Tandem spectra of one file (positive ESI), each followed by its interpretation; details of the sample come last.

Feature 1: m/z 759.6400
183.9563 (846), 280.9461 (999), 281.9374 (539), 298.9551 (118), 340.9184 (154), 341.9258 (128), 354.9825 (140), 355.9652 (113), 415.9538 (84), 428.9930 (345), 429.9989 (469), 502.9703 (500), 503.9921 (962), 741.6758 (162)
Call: Tentative composition C43H88N2O6P+. This scan alone may not settle the call. Much of the strong signal is not assigned to this ion. Retention 22.5 min.

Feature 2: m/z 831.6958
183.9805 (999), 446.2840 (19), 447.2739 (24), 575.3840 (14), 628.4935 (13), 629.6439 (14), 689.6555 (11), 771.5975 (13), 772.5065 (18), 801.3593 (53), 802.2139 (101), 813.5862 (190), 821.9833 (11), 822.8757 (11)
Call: Tentative composition C47H96N2O7P+. This scan alone may not settle the call. Confidence 0.70. Retention 22.6 min.

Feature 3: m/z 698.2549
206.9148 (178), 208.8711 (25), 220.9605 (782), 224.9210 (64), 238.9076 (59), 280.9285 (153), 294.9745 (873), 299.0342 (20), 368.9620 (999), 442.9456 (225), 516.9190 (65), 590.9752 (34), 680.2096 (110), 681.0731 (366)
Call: Reads as siloxane background ion. This scan alone may not settle the call. Confidence 0.93. Retention 23.0 min.

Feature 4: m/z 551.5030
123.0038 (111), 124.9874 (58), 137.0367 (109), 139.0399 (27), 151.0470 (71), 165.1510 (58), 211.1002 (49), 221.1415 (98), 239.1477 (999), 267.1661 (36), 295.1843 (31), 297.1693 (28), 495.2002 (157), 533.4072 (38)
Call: Composition C35H67O4+; not identified further. This scan alone may not settle the call. Much of the strong signal is not assigned to this ion. Retention 23.1 min.

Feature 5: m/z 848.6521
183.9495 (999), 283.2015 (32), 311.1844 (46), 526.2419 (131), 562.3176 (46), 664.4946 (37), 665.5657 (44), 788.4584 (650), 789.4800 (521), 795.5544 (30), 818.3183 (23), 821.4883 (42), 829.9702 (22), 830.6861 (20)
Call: Tentative composition C50H91NO7P+. This scan alone may not settle the call. Much of the strong signal is not assigned to this ion. Retention 22.8 min.

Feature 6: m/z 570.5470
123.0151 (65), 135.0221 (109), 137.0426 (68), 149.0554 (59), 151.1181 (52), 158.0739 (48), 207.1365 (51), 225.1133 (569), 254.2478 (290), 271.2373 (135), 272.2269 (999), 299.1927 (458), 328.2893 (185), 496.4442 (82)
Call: Tentative composition C35H72NO4+. This scan alone may not settle the call. Much of the strong signal is not assigned to this ion. Retention 22.6 min.

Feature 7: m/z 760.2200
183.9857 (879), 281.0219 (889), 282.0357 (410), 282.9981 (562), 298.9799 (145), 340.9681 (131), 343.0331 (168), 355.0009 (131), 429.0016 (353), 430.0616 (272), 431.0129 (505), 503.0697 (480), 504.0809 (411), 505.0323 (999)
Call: Reads as siloxane background ion. This scan alone may not settle the call. Confidence 0.93. Retention 22.6 min.

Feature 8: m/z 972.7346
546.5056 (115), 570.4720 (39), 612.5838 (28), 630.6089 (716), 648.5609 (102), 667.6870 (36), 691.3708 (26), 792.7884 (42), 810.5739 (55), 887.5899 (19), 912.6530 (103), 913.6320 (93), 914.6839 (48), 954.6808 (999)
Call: Tentative composition C54H102NO13+. Retention 22.9 min.

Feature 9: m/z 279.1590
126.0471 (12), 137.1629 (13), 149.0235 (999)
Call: C16H23O4+; most likely C16H22O4 as [M+H]+. No structure assigned. Likely class: Benzene and substituted derivatives. Confidence 0.83. Retention 23.6 min.
Annotated peaks: m/z 149.0235 C8H5O3+ (C8H18O lost)
Candidates for C16H22O4 [M+H]+, with the chance of each: 0.27 Dibutyl phthalate, CCCCOC(=O)c1ccccc1C(=O)OCCCC; 0.05 Diisobutyl phthalate, CC(C)COC(=O)c1ccccc1C(=O)OCC(C)C; 0.04 Octyl hydrogen phthalate, CCCCCCCCOC(=O)c1ccccc1C(=O)O; 0.64 something else

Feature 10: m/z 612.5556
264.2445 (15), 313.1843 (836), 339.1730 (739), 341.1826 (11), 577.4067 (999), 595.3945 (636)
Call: Tentative composition C37H74NO5+. Much of the strong signal is not assigned to this ion. Retention 23.1 min.

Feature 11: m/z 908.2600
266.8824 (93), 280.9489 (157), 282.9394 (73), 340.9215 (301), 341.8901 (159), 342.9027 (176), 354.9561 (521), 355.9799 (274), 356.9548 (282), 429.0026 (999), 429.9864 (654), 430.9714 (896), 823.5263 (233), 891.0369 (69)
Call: Reads as siloxane background ion. This scan alone may not settle the call. Confidence 0.93. Retention 23.9 min.

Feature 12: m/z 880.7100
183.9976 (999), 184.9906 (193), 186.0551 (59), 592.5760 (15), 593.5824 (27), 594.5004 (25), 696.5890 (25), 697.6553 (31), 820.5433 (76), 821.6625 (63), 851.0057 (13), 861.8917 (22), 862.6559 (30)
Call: Tentative composition C52H99NO7P+. This scan alone may not settle the call. Much of the strong signal is not assigned to this ion. Retention 24.1 min.

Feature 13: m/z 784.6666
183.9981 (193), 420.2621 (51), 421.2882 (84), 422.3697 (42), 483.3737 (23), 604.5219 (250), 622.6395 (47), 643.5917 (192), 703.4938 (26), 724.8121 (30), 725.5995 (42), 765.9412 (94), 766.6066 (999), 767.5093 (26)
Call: Composition C46H90NO8+; not identified further. This scan alone may not settle the call. Much of the strong signal is not assigned to this ion. Retention 23.5 min.

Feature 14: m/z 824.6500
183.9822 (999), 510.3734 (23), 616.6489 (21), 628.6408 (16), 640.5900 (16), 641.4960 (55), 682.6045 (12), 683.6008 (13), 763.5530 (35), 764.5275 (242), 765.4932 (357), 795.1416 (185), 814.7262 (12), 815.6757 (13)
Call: Composition C48H91NO7P+; not identified further. This scan alone may not settle the call. Much of the strong signal is not assigned to this ion. Retention 22.7 min.

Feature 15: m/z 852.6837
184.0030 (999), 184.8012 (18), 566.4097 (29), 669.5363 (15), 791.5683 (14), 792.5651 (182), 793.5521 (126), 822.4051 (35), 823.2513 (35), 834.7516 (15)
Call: Probably PC O-42:4, C50H94NO7P, as [M+H]+. This scan alone may not settle the call. Confidence 0.75. Retention 24.1 min.

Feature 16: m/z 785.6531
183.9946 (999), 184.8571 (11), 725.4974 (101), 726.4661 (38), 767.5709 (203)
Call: Tentative composition C45H90N2O6P+. Retention 22.5 min.

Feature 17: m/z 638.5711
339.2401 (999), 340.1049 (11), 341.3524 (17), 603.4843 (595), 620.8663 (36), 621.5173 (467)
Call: Tentative composition C39H76NO5+. This scan alone may not settle the call. Much of the strong signal is not assigned to this ion. Retention 23.2 min.

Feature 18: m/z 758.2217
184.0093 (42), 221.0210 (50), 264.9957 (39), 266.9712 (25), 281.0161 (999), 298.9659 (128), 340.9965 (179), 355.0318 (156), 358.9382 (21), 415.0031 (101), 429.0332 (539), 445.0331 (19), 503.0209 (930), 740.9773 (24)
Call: Reads as siloxane background ion. This scan alone may not settle the call. Confidence 0.93. Retention 22.5 min.

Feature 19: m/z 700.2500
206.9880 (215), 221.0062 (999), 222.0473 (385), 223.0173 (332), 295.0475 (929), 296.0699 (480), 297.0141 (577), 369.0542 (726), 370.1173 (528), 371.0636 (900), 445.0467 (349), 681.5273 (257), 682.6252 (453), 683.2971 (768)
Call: Reads as siloxane background ion. This scan alone may not settle the call. Confidence 0.93. Retention 23.0 min.

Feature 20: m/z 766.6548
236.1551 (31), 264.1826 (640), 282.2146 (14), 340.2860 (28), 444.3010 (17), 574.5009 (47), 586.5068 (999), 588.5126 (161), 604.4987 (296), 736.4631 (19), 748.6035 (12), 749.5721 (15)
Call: Composition C46H88NO7+; not identified further. This scan alone may not settle the call. Retention 23.5 min.

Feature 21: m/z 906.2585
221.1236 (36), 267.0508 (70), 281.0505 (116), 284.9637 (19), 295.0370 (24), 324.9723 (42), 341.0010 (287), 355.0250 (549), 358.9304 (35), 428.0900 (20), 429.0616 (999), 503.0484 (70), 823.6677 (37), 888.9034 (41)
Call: Reads as siloxane background ion. This scan alone may not settle the call. Confidence 0.93. Retention 23.9 min.

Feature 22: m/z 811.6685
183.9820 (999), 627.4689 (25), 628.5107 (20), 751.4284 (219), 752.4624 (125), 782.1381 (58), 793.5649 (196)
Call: Composition C47H92N2O6P+; not identified further. This scan alone may not settle the call. Much of the strong signal is not assigned to this ion. Retention 22.6 min.

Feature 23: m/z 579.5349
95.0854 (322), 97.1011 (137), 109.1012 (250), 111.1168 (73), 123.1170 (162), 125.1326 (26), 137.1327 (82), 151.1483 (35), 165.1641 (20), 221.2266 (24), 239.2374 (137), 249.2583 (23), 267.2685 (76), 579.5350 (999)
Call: Tentative composition C37H71O4+. Retention 24.0 min.
Annotated peaks: m/z 95.0854 C7H11+; m/z 97.1011 C7H13+; m/z 109.1012 C8H13+; m/z 111.1168 C8H15+; m/z 123.1170 C9H15+; m/z 125.1326 C9H17+; m/z 137.1327 C10H17+; m/z 151.1483 C11H19+; m/z 165.1641 C12H21+; m/z 221.2266 C16H29+; m/z 239.2374 C16H31O+; m/z 249.2583 C18H33+; m/z 267.2685 C18H35O+; m/z 579.5350 C37H71O4+ (precursor)

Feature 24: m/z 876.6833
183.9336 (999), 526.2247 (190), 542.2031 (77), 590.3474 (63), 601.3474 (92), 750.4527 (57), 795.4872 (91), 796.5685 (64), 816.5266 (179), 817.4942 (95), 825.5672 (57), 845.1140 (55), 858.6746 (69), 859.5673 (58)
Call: Tentative composition C52H95NO7P+. This scan alone may not settle the call. Much of the strong signal is not assigned to this ion. Retention 23.9 min.

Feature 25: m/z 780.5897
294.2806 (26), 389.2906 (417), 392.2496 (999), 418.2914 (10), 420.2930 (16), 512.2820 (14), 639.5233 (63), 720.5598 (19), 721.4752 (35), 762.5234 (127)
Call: Tentative composition C45H83NO7P+. Confidence 0.81. Retention 22.7 min.

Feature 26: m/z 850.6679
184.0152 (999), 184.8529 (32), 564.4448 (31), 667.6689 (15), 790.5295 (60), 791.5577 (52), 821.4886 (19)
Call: C50H93NO7P+; most likely C50H92NO7P as [M+H]+. No structure assigned. This scan alone may not settle the call. Confidence 0.74. Retention 23.1 min.
Annotated peaks: m/z 184.0152 C7H7NO3P+

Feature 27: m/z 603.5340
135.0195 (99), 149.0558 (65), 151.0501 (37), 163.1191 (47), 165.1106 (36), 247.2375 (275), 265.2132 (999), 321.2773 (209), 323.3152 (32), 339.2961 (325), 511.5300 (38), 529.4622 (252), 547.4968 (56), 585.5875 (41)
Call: Tentative composition C39H71O4+. Much of the strong signal is not assigned to this ion. Retention 23.2 min.

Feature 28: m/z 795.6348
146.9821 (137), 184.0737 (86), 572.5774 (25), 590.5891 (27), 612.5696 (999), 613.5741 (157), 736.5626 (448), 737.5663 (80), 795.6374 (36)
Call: C44H89N2NaO6P+; most likely C44H89N2O6P as [M+Na]+. No structure assigned. Likely class: Sphingolipids. Confidence 0.78. Retention 22.8 min.
Annotated peaks: m/z 146.9821 C2H5NaO4P+; m/z 736.5626 C41H80NNaO6P+ (C3H9N lost); m/z 795.6374 C44H89N2NaO6P+ (precursor)

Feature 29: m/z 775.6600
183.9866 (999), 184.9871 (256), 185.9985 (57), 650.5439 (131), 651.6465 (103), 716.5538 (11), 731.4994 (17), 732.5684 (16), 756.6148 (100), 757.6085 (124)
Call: Tentative composition C44H90N2O6P+. The selected precursor is its M+2 isotope peak. Retention 22.7 min.

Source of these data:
MS platform: LTQ Velos ETD
Sample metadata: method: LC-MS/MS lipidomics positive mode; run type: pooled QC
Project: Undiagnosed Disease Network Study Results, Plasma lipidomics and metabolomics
